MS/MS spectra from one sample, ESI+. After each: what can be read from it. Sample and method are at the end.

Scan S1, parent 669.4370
95.049	0.09 [C6H7O+]
99.081	0.11 [C6H11O+]
111.044	0.10 [C6H7O2+]
167.107	1.00 [C10H15O2+]
169.123	0.29 [C10H17O2+]
317.211	0.38 [C20H29O3+]
333.206	0.15 [C20H29O4+]
335.222	0.34 [C20H31O4+]
357.204	0.12 [C22H29O4+]
483.311	0.13 [C30H43O5+ (loss of C10H18O3)]
Ion formula probably C40H61O8+. Estimated probability 0.65. Observed at 10.7 min.

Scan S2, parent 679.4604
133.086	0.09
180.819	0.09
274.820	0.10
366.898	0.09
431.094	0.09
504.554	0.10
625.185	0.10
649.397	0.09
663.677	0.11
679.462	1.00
Composition C33H68NaO12+; not identified further. This ion alone may not settle the call. Observed at 10.7 min.

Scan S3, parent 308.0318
264.006	0.07 [C12H7ClNO4+ (loss of C2H4O)]
276.006	0.14 [C13H7ClNO4+ (loss of CH4O)]
280.001	0.04 [C12H7ClNO5+ (loss of C2H4)]
294.017	1.00 [C13H9ClNO5+ (loss of CH2)]
308.032	0.36 [C14H11ClNO5+ precursor]
Ion formula probably C14H11ClNO5+. Estimated probability 0.58. Observed at 10.7 min.

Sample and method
Organism: Methanobacterium
Mass spectrometer: Q-Exactive
Method: Q-Exactive, MS2 high resolution
Treatment: unlabelled
Genotype: wild type
Title: Methanobacter - Natural Product screen
Tags: Natural Products, Screening, Methane Bacteria, Metabolomics
